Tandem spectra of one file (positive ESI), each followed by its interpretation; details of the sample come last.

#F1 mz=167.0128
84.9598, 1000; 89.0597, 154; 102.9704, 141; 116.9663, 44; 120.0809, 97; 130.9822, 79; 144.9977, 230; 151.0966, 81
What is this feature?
Likely inorganic or metal-containing ion. (p = 0.80). Observed at 0.4 min.

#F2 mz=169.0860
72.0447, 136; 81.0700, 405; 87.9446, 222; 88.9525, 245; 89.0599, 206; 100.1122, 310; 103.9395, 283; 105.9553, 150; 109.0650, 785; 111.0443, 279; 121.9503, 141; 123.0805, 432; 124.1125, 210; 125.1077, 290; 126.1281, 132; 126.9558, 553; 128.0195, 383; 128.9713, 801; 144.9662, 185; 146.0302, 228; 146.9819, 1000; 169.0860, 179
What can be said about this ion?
Likely formula C9H12O3 ([M+H]+, ion C9H13O3+). Much of the strong signal is not assigned to this ion. Observed at 0.4 min.

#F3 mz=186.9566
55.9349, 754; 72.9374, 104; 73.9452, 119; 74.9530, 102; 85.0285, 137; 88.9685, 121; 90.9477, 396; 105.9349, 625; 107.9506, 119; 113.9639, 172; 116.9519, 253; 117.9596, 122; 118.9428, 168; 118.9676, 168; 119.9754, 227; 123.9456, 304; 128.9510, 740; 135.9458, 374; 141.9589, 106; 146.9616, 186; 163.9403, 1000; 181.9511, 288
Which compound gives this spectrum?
Likely inorganic or metal-containing ion. (p = 0.80). Observed at 0.4 min.

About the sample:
Instrument: Q Exactive
Study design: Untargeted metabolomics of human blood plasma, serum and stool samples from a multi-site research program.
Run type: blank
Title: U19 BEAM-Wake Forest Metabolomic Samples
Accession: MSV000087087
